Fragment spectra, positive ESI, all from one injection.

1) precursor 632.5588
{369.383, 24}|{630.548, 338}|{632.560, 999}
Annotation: Ion formula C38H75NNaO4+; adduct and structure open. This ion alone may not settle the call. tR 11.6 min.

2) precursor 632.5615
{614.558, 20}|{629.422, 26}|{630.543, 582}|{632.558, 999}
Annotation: Tentative composition C40H74NO4+. tR 11.6 min.

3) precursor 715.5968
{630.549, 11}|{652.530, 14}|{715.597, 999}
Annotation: C42H80N2NaO5+; most likely C42H80N2O5 as [M+Na]+. No structure assigned. This ion alone may not settle the call. tR 11.7 min.

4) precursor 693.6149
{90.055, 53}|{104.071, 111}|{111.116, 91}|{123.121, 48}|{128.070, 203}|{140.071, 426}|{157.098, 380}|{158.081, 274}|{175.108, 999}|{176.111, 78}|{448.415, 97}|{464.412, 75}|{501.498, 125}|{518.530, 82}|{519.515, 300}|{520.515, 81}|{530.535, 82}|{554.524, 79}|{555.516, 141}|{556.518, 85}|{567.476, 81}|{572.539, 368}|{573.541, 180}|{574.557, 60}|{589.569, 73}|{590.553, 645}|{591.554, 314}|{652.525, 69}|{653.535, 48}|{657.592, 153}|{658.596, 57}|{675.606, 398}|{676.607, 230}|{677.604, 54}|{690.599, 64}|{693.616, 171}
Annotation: C42H81N2O5+; most likely C42H80N2O5 as [M+H]+. No structure assigned. tR 11.7 min.
Fragment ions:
  90.055 C3H8NO2+
  104.071 C4H10NO2+
  111.116 C8H15+
  128.070 C6H10NO2+
  140.071 C7H10NO2+
  157.098 C7H13N2O2+
  158.081 C7H12NO3+
  175.108 C7H15N2O3+
  448.415 C29H54NO2+
  464.412 C29H54NO3+
  501.498 C30H65N2O3+
  518.530 C35H68NO+
  519.515 C35H67O2+
  567.476 C33H63N2O5+
  572.539 C38H70NO2+
  574.557 C38H72NO2+
  589.569 C38H73N2O2+
  590.553 C38H72NO3+
  657.592 C42H77N2O3+
  675.606 C42H79N2O4+
  693.616 C42H81N2O5+ precursor

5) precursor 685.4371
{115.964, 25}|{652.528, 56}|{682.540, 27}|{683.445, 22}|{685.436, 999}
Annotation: Ion formula C42H63NaO4P+; adduct and structure open. This ion alone may not settle the call. tR 11.7 min.

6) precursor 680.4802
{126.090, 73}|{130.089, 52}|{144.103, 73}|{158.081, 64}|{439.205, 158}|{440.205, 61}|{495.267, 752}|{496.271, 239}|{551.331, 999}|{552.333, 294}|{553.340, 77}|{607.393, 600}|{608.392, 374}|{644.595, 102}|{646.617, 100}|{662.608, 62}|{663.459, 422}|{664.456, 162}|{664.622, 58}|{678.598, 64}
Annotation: Tentative composition C42H67NO4P+. Class: Organic phosphoric acids and derivatives. tR 11.8 min.
Fragment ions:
  439.205 C26H32O4P+
  495.267 C30H40O4P+
  551.331 C34H48O4P+
  553.340 C34H50O4P+
  607.393 C38H56O4P+
  608.392 C37H55NO4P+
  663.459 C42H64O4P+

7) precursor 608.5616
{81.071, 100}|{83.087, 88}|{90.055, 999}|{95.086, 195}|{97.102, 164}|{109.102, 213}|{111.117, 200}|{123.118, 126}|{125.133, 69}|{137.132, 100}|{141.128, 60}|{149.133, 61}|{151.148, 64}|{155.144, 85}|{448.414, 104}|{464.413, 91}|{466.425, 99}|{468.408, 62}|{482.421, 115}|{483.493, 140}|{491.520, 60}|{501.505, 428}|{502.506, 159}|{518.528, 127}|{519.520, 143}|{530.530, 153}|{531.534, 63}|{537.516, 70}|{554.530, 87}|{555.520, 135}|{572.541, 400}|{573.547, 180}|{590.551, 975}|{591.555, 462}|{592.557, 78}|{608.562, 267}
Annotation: Tentatively the lipid FA 35:1;O amide of beta-alanine (C38H73NO4, [M+H]+). tR 11.9 min.
Fragment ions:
  81.071 C6H9+
  90.055 C3H8NO2+
  95.086 C7H11+
  97.102 C7H13+
  109.102 C8H13+
  111.117 C8H15+
  123.118 C9H15+
  125.133 C9H17+
  137.132 C10H17+
  141.128 C9H17O+
  149.133 C11H17+
  151.148 C11H19+
  155.144 C10H19O+
  448.414 C29H54NO2+
  464.413 C29H54NO3+
  466.425 C29H56NO3+
  468.408 C28H54NO4+
  482.421 C29H56NO4+
  483.493 C35H63+
  491.520 C34H67O+
  501.505 C35H65O+
  518.528 C35H68NO+
  530.530 C36H68NO+
  554.530 C38H68NO+
  572.541 C38H70NO2+
  590.551 C38H72NO3+
  608.562 C38H74NO4+ precursor

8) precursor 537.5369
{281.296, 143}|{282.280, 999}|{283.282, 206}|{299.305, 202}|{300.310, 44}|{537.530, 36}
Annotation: Tentatively N-[2-(hexadecanoylamino)ethyl]hexadecanamide, CCCCCCCCCCCCCCCC(=O)NCCNC(=O)CCCCCCCCCCCCCCC or a related isomer (C34H68N2O2, [M+H]+). Class: Fatty Acyls. tR 12.0 min.
Candidates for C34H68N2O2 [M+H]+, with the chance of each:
  N-[2-(hexadecanoylamino)ethyl]hexadecanamide, CCCCCCCCCCCCCCCC(=O)NCCNC(=O)CCCCCCCCCCCCCCC 0.68
  other 0.32
Fragment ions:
  281.296 C18H37N2+
  282.280 C18H36NO+
  299.305 C18H39N2O+
  537.530 C34H69N2O2+ precursor

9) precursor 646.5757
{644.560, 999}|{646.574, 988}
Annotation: Tentative composition C41H76NO4+. tR 12.0 min.

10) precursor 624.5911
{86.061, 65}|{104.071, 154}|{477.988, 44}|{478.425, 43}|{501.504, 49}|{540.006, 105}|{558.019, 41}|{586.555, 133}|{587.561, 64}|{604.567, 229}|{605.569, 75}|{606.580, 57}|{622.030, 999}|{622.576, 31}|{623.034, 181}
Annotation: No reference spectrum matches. No confident formula. Small ions: 104.071 C4H10NO2+, 86.061 C4H8NO+. tR 12.0 min.

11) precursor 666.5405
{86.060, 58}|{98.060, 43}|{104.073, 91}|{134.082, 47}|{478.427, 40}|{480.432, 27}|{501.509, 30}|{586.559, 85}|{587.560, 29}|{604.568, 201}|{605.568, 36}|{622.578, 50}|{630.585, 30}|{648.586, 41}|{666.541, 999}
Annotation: Reads as inorganic or metal-containing ion. tR 12.1 min.

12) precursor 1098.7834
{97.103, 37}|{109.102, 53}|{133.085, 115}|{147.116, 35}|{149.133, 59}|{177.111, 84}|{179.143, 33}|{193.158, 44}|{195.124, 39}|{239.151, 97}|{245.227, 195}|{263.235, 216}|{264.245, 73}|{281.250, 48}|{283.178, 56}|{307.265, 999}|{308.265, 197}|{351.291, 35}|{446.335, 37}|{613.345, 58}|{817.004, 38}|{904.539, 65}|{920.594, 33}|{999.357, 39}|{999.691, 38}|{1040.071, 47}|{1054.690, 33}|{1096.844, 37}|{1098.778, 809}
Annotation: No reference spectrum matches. No confident formula. Small ions: 149.133 C11H17+, 109.102 C8H13+. tR 12.1 min.

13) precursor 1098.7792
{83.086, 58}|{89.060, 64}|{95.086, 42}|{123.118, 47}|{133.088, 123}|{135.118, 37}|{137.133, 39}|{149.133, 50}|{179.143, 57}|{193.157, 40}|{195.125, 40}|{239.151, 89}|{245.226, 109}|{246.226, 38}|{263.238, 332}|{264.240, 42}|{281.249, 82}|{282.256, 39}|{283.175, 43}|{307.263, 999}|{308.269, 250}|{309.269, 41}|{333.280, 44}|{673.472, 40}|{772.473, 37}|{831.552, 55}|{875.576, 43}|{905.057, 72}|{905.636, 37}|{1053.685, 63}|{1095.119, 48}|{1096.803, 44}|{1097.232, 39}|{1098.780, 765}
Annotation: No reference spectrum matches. No confident formula. Small ions: 149.133 C11H17+, 89.060 C4H9O2+, 83.086 C6H11+. tR 12.1 min.

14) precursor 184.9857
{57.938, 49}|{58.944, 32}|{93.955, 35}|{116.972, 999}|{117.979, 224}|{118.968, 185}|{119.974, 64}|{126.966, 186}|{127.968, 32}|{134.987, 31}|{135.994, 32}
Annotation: Reads as inorganic or metal-containing ion. tR 12.2 min.

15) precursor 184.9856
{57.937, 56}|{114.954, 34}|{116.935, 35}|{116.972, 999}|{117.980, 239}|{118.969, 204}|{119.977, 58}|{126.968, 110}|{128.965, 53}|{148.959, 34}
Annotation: Reads as inorganic or metal-containing ion. tR 12.2 min.

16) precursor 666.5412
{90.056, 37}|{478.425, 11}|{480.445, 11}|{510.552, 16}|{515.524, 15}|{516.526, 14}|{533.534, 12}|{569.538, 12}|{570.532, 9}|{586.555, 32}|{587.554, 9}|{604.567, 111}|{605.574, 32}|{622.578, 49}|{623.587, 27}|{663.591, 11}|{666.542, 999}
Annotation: Reads as inorganic or metal-containing ion. This scan alone may not settle the call. tR 12.3 min.

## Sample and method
Source given for the study: food metagenome
Acquired on: maXis
Sample: extract: ethanol-water (19:1); food category: food_source_plant; material: Lentils_dry_cooked_NS_as_to_fat_added_in_cooking; setting: solid material, frozen; method: C18 reverse phase UHPLC, ESI positive, Bruker maXis impact HD
Dataset: GFOP - Food - Beverage - Data set 1
